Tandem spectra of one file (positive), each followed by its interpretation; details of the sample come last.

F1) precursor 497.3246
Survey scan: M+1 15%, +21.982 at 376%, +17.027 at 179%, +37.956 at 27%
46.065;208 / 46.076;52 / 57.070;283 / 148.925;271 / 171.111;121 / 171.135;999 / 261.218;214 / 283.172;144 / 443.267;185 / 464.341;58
Small ions: 57.070 C4H9+, 46.065 C2H8N+. Observed at 12.6 min. Collision energy 20.

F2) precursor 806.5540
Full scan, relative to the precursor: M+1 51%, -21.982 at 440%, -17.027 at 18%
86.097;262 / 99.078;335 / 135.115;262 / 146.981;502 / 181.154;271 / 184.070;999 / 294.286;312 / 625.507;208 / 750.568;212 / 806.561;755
Tentatively the lipid PC 38:6 (C46H80NO8P, [M+H]+). This scan alone may not settle the call. Estimated probability 0.63. Observed at 14.0 min. Collision energy 20.
Peak assignments: 806.561: precursor; 750.568: C44H81NO6P+; 135.115: C10H15+; 86.097: C5H12N+

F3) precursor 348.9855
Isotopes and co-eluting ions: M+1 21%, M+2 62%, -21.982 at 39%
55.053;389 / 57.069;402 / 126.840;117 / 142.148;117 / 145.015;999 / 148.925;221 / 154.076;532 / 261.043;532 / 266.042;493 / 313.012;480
Precursor loses HCl to 313.012. Small ions: 57.069 C4H9+, 55.053 C4H7+. Observed at 12.8 min. Collision energy 20.

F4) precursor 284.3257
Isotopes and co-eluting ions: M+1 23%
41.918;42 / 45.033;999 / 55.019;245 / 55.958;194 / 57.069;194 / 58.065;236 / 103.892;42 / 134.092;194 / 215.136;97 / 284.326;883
Small ions: 58.065 C3H8N+, 57.069 C4H9+, 55.019 C3H3O+, 45.033 C2H5O+. Observed at 12.6 min. Collision energy 20.

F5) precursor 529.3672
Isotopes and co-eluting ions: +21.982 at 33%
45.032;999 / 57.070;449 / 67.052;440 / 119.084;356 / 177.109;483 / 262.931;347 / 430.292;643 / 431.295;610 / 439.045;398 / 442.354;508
Small ions: 57.070 C4H9+, 45.032 C2H5O+. Observed at 12.6 min. Collision energy 20.

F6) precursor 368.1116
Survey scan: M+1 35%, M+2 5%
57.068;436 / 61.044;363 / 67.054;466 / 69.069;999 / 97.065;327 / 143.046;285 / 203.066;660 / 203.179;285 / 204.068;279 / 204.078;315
Small ions: 69.069 C5H9+, 57.068 C4H9+. Observed at 13.6 min. Collision energy 20.

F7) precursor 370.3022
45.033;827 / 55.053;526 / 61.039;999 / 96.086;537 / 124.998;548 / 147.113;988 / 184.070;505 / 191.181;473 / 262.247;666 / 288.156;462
Small ions: 55.053 C4H7+, 45.033 C2H5O+. Candidate ion formulas, none certain: C20H40N3O3+ 0.23. The spectrum may be mixed. Observed at 14.0 min. Collision energy 20.

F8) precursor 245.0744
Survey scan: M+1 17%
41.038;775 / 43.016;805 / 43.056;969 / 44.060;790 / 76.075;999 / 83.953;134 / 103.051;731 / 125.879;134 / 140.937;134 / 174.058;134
Small ions: 76.075 C3H10NO+, 43.056 C3H7+, 43.016 C2H3O+, 41.038 C3H5+. Candidate ion formulas, none certain: C9H13N2O6+ 0.45; C10H11F2N2O3+ 0.22. Observed at 12.7 min. Collision energy 20.

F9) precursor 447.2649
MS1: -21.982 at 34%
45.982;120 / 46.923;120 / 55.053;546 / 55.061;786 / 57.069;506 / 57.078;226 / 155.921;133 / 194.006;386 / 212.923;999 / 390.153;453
Small ions: 57.069 C4H9+, 55.053 C4H7+. Observed at 13.8 min. Collision energy 20.

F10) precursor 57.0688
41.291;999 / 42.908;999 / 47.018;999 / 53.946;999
Ion formula probably C4H9+. Possibly formed in the source. Some main peaks are unassigned, so the spectrum may be mixed. Observed at 13.2 min. Collision energy 20.

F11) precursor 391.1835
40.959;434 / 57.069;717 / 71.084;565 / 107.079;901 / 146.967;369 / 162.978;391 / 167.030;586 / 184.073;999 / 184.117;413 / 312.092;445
Small ions: 71.084 C5H11+, 57.069 C4H9+. The spectrum may be mixed. Observed at 13.1 min. Collision energy 20.

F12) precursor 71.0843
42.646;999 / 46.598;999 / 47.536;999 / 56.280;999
The ion is C5H11+. Possibly formed in the source. Some main peaks are unassigned, so the spectrum may be mixed. Observed at 13.7 min. Collision energy 20.

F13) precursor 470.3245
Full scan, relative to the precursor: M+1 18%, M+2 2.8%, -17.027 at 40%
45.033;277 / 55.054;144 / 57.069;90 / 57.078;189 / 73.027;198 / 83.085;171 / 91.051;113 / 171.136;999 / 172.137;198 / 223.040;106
Small ions: 83.085 C6H11+, 73.027 C3H5O2+, 57.069 C4H9+, 55.054 C4H7+, 45.033 C2H5O+. Observed at 12.5 min. Collision energy 20.

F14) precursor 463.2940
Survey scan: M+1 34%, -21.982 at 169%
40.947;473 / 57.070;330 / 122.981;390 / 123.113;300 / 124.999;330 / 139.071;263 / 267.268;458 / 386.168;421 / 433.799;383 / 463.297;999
Small ions: 57.070 C4H9+. Observed at 14.0 min. Collision energy 20.

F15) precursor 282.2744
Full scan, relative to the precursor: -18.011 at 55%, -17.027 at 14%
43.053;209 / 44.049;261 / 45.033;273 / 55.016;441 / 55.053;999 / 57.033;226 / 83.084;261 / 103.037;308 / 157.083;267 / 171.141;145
Small ions: 83.084 C6H11+, 57.033 C3H5O+, 55.053 C4H7+, 55.016 C3H3O+, 45.033 C2H5O+, 44.049 C2H6N+, 43.053 C3H7+. Observed at 13.1 min. Collision energy 20.

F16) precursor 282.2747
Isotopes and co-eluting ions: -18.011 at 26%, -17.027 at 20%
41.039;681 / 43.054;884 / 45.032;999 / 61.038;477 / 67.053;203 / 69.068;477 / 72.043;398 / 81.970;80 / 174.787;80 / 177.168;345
Small ions: 72.043 C3H6NO+, 69.068 C5H9+, 45.032 C2H5O+, 43.054 C3H7+, 41.039 C3H5+. Candidate ion formulas, none certain: C18H36NO+ 0.36. Observed at 12.7 min. Collision energy 20.

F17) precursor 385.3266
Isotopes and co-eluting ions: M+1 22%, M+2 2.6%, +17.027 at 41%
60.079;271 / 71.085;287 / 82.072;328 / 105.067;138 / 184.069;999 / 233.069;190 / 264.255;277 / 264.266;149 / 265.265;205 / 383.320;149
Small ions: 71.085 C5H11+, 60.079 C3H10N+. Observed at 12.4 min. Collision energy 20.

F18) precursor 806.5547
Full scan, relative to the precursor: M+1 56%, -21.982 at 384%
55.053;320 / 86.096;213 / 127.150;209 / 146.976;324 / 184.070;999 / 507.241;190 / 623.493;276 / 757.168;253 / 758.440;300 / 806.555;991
Tentatively the lipid PC 38:6 (C46H80NO8P, [M+H]+). This scan alone may not settle the call. Estimated probability 0.62. Observed at 13.5 min. Collision energy 20.
Peak assignments: 86.096: C5H12N+; 55.053: C4H7+

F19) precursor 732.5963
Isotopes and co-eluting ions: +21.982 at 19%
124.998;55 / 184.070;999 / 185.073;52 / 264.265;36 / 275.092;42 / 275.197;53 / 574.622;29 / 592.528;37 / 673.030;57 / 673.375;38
Ion formula probably C41H84N2O6P+. The selected precursor is its M+1 isotope peak. Estimated probability 0.60. Observed at 13.4 min. Collision energy 20.

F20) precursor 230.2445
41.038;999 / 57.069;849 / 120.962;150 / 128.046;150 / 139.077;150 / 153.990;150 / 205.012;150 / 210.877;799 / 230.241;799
Small ions: 57.069 C4H9+. Observed at 14.2 min. Collision energy 20.

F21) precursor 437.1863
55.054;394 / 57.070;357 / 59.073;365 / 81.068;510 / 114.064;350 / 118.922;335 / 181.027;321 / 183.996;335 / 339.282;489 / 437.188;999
Small ions: 57.070 C4H9+, 55.054 C4H7+. Observed at 12.7 min. Collision energy 20.

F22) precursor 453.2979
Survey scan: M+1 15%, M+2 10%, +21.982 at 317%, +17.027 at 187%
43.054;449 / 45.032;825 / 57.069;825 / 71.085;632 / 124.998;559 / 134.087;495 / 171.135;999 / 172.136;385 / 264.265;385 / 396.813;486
Small ions: 71.085 C5H11+, 57.069 C4H9+, 45.032 C2H5O+, 43.054 C3H7+. Observed at 12.6 min. Collision energy 20.

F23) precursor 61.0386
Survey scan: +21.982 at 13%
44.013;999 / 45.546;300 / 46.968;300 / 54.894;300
Ion formula probably CH5N2O+. Estimated probability 0.60. Observed at 13.1 min. Collision energy 20.
Structure candidates for CH4N2O [M+H]+, most likely first: Urea, NC(N)=O, p=0.41; something else, p=0.59
Peak assignments: 44.013: CH2NO+

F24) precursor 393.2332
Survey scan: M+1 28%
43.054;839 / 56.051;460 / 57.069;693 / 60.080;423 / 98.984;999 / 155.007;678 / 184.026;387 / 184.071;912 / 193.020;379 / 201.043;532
Small ions: 60.080 C3H10N+, 57.069 C4H9+, 43.054 C3H7+. Observed at 12.7 min. Collision energy 20.

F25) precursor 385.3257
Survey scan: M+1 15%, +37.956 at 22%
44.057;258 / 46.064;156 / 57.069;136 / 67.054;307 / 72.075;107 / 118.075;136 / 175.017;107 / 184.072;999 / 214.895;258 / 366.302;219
Small ions: 57.069 C4H9+, 46.064 C2H8N+. Observed at 13.7 min. Collision energy 20.

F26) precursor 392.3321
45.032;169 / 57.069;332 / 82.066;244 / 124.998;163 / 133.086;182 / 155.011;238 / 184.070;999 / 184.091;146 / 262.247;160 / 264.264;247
Small ions: 82.066 C5H8N+, 57.069 C4H9+, 45.032 C2H5O+. The spectrum may be mixed. Observed at 14.1 min. Collision energy 20.

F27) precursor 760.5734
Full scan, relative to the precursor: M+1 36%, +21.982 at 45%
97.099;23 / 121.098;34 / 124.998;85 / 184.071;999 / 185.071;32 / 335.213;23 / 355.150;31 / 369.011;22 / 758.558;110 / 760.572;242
Ion C42H83NO8P+, likely [M+H]+ of C42H82NO8P; structure open. This scan alone may not settle the call. Estimated probability 0.82. Observed at 12.7 min. Collision energy 20.
Peak assignments: 184.071: C5H15NO4P+; 124.998: C2H6O4P+

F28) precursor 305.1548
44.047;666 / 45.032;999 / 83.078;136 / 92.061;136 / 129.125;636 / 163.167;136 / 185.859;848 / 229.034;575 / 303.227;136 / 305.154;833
Precursor loses C6H8O6 to 129.125. Small ions: 45.032 C2H5O+, 44.047 C2H6N+. Observed at 13.1 min. Collision energy 20.

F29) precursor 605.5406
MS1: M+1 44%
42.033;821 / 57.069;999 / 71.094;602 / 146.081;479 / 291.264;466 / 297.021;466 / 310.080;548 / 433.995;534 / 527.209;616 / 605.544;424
Small ions: 57.069 C4H9+, 42.033 C2H4N+. Observed at 13.1 min. Collision energy 20.

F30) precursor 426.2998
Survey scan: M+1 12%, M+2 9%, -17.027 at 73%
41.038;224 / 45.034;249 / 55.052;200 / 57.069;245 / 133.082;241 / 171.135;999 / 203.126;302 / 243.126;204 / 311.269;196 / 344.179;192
Small ions: 57.069 C4H9+, 45.034 C2H5O+, 41.038 C3H5+. Observed at 12.6 min. Collision energy 20.

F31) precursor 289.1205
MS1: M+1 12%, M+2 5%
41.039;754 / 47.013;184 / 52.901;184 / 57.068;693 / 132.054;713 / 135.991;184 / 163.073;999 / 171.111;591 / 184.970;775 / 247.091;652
Small ions: 57.068 C4H9+, 41.039 C3H5+. Observed at 13.9 min. Collision energy 20.

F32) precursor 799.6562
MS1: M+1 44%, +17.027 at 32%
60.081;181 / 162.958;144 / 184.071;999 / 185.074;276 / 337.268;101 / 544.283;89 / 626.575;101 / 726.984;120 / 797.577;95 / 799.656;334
Ion formula probably C46H92N2O6P+. This scan alone may not settle the call. Estimated probability 0.73. Observed at 12.7 min. Collision energy 20.
Peak assignments: 799.656: precursor; 184.071: C5H15NO4P+; 60.081: C3H10N+

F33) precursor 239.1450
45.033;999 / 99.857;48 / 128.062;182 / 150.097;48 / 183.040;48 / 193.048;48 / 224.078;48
Small ions: 45.033 C2H5O+. Candidate ion formulas, none certain: C14H23OS+ 0.27; C10H23O6+ 0.09. The spectrum may be mixed. Observed at 13.8 min. Collision energy 20.

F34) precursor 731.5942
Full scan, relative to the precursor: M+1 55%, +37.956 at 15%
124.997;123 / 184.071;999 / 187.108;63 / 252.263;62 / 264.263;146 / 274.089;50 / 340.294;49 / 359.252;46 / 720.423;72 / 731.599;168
Ion formula probably C41H84N2O6P+. Estimated probability 0.79. Observed at 12.6 min. Collision energy 20.
Peak assignments: 731.599: precursor; 187.108: C8H15N2O3+; 184.071: C5H15NO4P+; 124.997: C4HN2O3+

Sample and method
Source: Homo sapiens
Mass spectrometer: Bruker TIMS tof MS
This injection: material: urine; extract: FASP filtrate; factor: Metabolite peak Area; chromatography: Reversed phase; Bruker Intensity Solo 1.8 C18-2 (2.1 × 100 mm 1.8 μm 90 Å); sample source: Urine
Title: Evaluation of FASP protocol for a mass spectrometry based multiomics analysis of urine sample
